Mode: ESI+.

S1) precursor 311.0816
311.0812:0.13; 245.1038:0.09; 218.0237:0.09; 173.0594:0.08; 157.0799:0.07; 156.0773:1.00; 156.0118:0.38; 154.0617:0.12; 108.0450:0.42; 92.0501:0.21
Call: Likely Sulfadimethoxine, COc1cc(NS(=O)(=O)c2ccc(N)cc2)nc(OC)n1 (C12H14N4O4S, [M+H]+). Class: Benzene and substituted derivatives. Retention time: 267 s.
Assigned peaks: 92.0501: C6H6N+ from *c1ccc(N)cc1; 108.0450: C6H6NO+; 154.0617: C6H8N3O2+ from *Nc1cc(OC)nc(OC)n1; 156.0118: C6H6NO2S+ from *S(=O)(=O)c1ccc(N)cc1; 156.0773: C6H10N3O2+ from *Nc1cc(OC)nc(OC)n1; 218.0237: C6H8N3O4S+ from *S(=O)(=O)Nc1cc(OC)nc(OC)n1; 245.1038: C12H13N4O2+ (loss of H2O2S); 311.0812: C12H15N4O4S+ precursor
Chance of each structure for C12H14N4O4S [M+H]+: Sulfadimethoxine, COc1cc(NS(=O)(=O)c2ccc(N)cc2)nc(OC)n1 (0.79); sulphamoprine, COc1cc(OC)nc(NS(=O)(=O)c2ccc(N)cc2)n1 (0.09); Sulfadoxine, COc1ncnc(NS(=O)(=O)c2ccc(N)cc2)c1OC (0.05); none of these (0.07)

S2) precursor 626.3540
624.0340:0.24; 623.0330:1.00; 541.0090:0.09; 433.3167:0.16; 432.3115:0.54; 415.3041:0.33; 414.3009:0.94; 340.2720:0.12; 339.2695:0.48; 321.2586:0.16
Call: C32H52NO11+; most likely C32H51NO11 as [M+H]+. No structure assigned. Class: Steroids and steroid derivatives. Retention time: 323 s.
Assigned peaks: 321.2586: C24H33+; 339.2695: C24H35O+; 414.3009: C26H40NO3+; 432.3115: C26H42NO4+ (loss of C6H10O7)
Chance of each structure for C32H51NO11 [M+H]+: Glycochenodeoxycholic acid 3-glucuronide, CC(CCC(=O)NCC(=O)O)C1CCC2C3C(O)CC4CC(OC5OC(C(=O)O)C(O)C(O)C5O)CCC4(C)C3CCC12C (0.23); CC(CCC(=O)NCC(=O)O)C1CCC2C3CCC4CC(OC5OC(C(=O)O)C(O)C(O)C5O)CCC4(C)C3CC(O)C12C (in silico) (0.08); none of these (0.69)

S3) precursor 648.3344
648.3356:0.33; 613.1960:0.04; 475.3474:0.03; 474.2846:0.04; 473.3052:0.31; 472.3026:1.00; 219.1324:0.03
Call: C32H51NNaO11+; most likely C32H51NO11 as [M+Na]+. No structure assigned. Class: Steroids and steroid derivatives. This scan alone may not settle the call. Retention time: 323 s.
Chance of each structure for C32H51NO11 [M+Na]+: Glycochenodeoxycholic acid 3-glucuronide, CC(CCC(=O)NCC(=O)O)C1CCC2C3C(O)CC4CC(OC5OC(C(=O)O)C(O)C(O)C5O)CCC4(C)C3CCC12C (0.11); CC(CCC(=O)NCC(=O)O)C1CCC2C3CCC4CC(OC5OC(C(=O)O)C(O)C(O)C5O)CCC4(C)C3CC(O)C12C (in silico) (0.08); none of these (0.81)

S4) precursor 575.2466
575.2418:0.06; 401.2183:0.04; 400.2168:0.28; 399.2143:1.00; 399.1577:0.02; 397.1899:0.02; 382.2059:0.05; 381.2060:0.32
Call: C28H40NaO11+; most likely C28H40O11 as [M+Na]+. No structure assigned. Retention time: 324 s.
Assigned peaks: 399.2143: C22H32NaO5+ (loss of C6H8O6); 575.2418: C28H40NaO11+ precursor

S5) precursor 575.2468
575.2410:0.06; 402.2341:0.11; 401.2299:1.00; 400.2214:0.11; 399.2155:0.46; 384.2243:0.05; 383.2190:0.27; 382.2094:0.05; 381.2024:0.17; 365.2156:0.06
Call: C28H40NaO11+; most likely C28H40O11 as [M+Na]+. No structure assigned. Retention time: 326 s.
Assigned peaks: 383.2190: C22H32NaO4+ (loss of C6H8O7); 399.2155: C22H32NaO5+ (loss of C6H8O6); 401.2299: C22H34NaO5+ (loss of C6H6O6)

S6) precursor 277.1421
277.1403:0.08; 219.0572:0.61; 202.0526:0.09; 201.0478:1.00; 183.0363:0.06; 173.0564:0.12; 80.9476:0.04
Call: Ion formula C14H22NaO4+; adduct and structure open. Another ion of the same compound would help confirm this. Some main peaks are unassigned, so the spectrum may be mixed. Retention time: 335 s.

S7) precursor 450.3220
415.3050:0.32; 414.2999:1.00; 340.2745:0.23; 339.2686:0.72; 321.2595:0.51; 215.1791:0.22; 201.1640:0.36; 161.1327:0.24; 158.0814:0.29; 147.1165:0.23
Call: Ion formula C26H44NO5+; adduct and structure open. Class: Steroids and steroid derivatives. Retention time: 352 s.
Assigned peaks: 147.1165: C11H15+; 158.0814: C7H12NO3+; 161.1327: C12H17+; 201.1640: C15H21+; 321.2595: C24H33+ (loss of C2H11NO5); 339.2686: C24H35O+ (loss of C2H9NO4)

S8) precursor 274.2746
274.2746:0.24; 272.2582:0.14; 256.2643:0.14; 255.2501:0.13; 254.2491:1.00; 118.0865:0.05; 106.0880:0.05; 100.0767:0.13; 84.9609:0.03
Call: Ion formula C16H36NO2+; adduct and structure open. Retention time: 354 s.

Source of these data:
Organism: Homo sapiens
Mass spectrometer: maXis
Preparation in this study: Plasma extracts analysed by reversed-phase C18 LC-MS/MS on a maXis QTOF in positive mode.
Material: blood plasma
Method: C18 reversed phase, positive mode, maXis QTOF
Title: ONR - Human-Plasma - QTOF
